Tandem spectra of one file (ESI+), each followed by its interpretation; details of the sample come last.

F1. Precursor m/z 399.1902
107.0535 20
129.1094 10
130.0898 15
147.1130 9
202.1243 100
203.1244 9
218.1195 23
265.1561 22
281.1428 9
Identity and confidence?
Likely formula C22H26N2O5 ([M+H]+, ion C22H27N2O5+). This ion alone may not settle the call. Eluted at 218 s.

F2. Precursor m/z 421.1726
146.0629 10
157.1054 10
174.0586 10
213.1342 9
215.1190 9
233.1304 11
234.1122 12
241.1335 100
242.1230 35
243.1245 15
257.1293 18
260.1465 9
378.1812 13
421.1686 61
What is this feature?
Likely formula C22H26N2O5 ([M+Na]+, ion C22H26N2NaO5+). This scan alone may not settle the call. Eluted at 220 s.

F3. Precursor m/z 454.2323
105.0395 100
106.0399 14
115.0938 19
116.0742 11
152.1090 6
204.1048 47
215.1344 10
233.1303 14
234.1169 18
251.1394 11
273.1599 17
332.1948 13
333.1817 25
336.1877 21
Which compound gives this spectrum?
Ion formula probably C25H32N3O5+. Much of the strong signal is not assigned to this ion. Eluted at 235 s.

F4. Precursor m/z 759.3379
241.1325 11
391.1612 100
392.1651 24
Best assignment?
Likely formula C21H24N2O4 ([2M+Na]+, ion C42H48N4NaO8+). This ion alone may not settle the call. Eluted at 245 s.

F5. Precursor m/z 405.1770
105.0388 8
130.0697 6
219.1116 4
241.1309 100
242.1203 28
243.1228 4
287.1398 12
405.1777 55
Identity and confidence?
Ion formula probably C22H26N2NaO4+. Eluted at 251 s.

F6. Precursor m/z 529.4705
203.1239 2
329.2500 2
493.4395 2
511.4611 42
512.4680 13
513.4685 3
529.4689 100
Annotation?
Mass differences fit H2O to 511.4611. Ion formula probably C34H61N2O2+. Eluted at 437 s.

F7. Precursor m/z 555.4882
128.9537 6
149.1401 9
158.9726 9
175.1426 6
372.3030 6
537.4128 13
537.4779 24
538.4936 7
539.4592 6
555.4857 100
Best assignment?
Mass differences fit H2O to 537.4779. Low-mass fragments fit 149.1401 C5H17N4O+. No formula scored well. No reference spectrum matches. Eluted at 445 s.

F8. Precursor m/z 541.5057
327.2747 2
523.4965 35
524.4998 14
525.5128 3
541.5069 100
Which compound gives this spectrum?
Mass differences fit H2O to 523.4965. Ion formula probably C33H66NO4+. What was isolated is the M+1 isotope of that ion. Eluted at 485 s.

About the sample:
Source given for the study: animalia
MS platform: maXis
Preparation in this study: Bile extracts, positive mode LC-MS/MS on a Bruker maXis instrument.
Method: positive mode LC-MS/MS, maXis
Material: bile
Study: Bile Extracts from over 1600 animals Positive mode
